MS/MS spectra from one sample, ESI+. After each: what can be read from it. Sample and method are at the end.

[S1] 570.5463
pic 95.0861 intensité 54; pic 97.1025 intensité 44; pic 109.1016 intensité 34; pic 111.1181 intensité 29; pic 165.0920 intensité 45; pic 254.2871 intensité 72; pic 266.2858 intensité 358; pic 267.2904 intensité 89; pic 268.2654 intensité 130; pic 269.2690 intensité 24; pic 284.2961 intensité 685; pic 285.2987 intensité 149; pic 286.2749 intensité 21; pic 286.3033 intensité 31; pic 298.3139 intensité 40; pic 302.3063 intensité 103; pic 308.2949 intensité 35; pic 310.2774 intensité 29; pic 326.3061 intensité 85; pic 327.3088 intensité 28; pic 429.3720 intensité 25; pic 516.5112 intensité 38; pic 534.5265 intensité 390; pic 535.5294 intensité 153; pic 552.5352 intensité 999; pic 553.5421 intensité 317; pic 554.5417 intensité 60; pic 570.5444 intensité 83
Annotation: A weak lead: Cer 35:0;O3, C35H71NO4, [M+H]+. Estimated probability 0.52. Observed at 9.4 min.
Fragment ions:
  m/z 95.0861 C7H11+
  m/z 97.1025 C7H13+
  m/z 165.0920 C10H13O2+
  m/z 266.2858 C18H36N+
  m/z 268.2654 C17H34NO+
  m/z 284.2961 C18H38NO+
  m/z 302.3063 C18H40NO2+
  m/z 326.3061 C20H40NO2+
  m/z 534.5265 C35H68NO2+ loss of 2 H2O
  m/z 552.5352 C35H70NO3+ loss of H2O
  m/z 570.5444 C35H72NO4+ (precursor)

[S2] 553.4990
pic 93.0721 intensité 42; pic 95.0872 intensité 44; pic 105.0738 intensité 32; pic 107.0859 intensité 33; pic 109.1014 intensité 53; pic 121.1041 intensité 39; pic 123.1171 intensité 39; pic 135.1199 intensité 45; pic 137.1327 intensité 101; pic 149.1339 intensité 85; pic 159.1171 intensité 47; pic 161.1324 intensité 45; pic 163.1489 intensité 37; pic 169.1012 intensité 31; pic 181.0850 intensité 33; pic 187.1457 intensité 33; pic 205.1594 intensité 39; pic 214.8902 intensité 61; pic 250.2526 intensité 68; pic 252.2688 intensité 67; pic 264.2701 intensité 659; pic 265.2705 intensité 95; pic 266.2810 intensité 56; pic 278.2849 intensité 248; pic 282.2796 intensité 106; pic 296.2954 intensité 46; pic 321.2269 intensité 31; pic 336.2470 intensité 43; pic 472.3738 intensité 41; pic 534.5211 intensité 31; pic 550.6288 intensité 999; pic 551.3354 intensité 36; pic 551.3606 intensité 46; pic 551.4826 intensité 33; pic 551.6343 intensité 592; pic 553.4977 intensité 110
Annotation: Best ion formula, uncertain: C38H65O2+. This scan alone may not settle the call. Much of the strong signal is not assigned to this ion. Observed at 9.9 min.

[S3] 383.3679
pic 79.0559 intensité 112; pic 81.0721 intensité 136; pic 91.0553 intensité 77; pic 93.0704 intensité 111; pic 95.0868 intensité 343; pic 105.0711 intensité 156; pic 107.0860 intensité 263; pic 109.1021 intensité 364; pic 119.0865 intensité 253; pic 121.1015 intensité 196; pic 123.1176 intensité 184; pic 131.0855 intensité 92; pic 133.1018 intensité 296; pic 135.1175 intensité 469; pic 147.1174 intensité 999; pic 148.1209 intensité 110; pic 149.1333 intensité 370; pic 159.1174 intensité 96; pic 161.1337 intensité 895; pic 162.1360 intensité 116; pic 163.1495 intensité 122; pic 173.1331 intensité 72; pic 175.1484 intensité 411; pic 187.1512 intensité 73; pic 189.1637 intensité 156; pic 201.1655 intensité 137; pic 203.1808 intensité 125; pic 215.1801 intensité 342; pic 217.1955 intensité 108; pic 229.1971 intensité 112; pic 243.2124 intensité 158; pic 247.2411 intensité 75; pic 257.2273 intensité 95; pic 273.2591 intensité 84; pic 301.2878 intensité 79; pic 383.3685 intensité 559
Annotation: Ion formula C28H47+; adduct and structure open. Class: Steroids and steroid derivatives. Estimated probability 1.00. Observed at 9.5 min.
Possible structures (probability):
  Campesterol, CC(C)C(C)CCC(C)C1CCC2C3CC=C4CC(O)CCC4(C)C3CCC12C as [M+H-H2O]+: 30%
  6alpha-hydroxycampestanol, CC(C)C(C)CCC(C)C1CCC2C3CC(O)C4CC(O)CCC4(C)C3CCC12C as [M+H-2H2O]+: 4%
  none of these: 66%
Fragment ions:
  m/z 91.0553 C7H7+
  m/z 93.0704 C7H9+
  m/z 95.0868 C7H11+
  m/z 105.0711 C8H9+
  m/z 107.0860 C8H11+
  m/z 109.1021 C8H13+
  m/z 119.0865 C9H11+
  m/z 121.1015 C9H13+
  m/z 123.1176 C9H15+
  m/z 131.0855 C10H11+
  m/z 133.1018 C10H13+
  m/z 135.1175 C10H15+
  m/z 147.1174 C11H15+
  m/z 149.1333 C11H17+
  m/z 159.1174 C12H15+
  m/z 161.1337 C12H17+
  m/z 163.1495 C12H19+
  m/z 173.1331 C13H17+
  m/z 175.1484 C13H19+
  m/z 201.1655 C15H21+
  m/z 203.1808 C15H23+
  m/z 215.1801 C16H23+
  m/z 217.1955 C16H25+
  m/z 229.1971 C17H25+
  m/z 243.2124 C18H27+
  m/z 257.2273 C19H29+
  m/z 273.2591 C20H33+
  m/z 383.3685 C28H47+ (precursor)

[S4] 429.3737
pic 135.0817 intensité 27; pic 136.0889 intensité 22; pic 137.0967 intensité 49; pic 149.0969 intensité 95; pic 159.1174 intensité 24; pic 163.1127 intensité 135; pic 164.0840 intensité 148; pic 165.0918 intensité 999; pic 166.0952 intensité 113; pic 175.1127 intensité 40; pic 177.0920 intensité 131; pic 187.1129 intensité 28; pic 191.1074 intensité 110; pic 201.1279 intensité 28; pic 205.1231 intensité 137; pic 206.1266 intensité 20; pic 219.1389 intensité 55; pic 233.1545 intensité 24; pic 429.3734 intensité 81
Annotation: Ion C29H49O2+, likely [M+H]+ of C29H48O2; structure open. Estimated probability 0.74. Observed at 9.4 min.
Possible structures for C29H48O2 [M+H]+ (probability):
  C=C(C)CCCC(C)CCCC(C)CCCC1(C)CCc2c(C)c(O)c(C)c(C)c2O1: 30%
  C=C(C)C(CCC(C)CCCC(C)C)CCC1(C)CCc2c(C)c(O)c(C)c(C)c2O1: 3%
  none of these: 67%
Fragment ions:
  m/z 137.0967 C9H13O+
  m/z 149.0969 C10H13O+
  m/z 163.1127 C11H15O+
  m/z 164.0840 C10H12O2+•
  m/z 165.0918 C10H13O2+
  m/z 177.0920 C11H13O2+
  m/z 191.1074 C12H15O2+
  m/z 205.1231 C13H17O2+
  m/z 219.1389 C14H19O2+
  m/z 429.3734 C29H49O2+ (precursor)

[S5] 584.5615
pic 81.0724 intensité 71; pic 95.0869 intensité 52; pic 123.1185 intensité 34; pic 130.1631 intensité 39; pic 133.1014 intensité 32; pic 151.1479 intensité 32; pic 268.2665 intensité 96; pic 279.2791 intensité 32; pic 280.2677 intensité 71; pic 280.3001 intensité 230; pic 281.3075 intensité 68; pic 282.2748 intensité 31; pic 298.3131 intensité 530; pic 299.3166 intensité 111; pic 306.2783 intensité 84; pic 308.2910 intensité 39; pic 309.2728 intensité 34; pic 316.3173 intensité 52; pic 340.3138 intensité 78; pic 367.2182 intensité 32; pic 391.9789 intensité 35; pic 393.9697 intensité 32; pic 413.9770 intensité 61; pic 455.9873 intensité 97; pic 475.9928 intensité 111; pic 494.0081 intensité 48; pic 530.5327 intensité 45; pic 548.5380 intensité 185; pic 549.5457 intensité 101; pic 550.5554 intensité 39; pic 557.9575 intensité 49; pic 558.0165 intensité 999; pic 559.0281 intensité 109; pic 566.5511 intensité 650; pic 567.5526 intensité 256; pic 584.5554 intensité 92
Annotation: Best ion formula, uncertain: C36H74NO4+. Observed at 9.6 min.

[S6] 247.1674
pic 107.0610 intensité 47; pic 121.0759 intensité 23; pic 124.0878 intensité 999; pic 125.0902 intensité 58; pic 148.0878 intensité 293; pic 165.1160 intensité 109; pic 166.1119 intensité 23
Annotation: Best ion formula, uncertain: C12H19N6+. Estimated probability 0.74. Observed at 10.0 min.
Fragment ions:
  m/z 107.0610 C6H7N2+
  m/z 124.0878 C6H10N3+
  m/z 148.0878 C8H10N3+ loss of C4H9N3
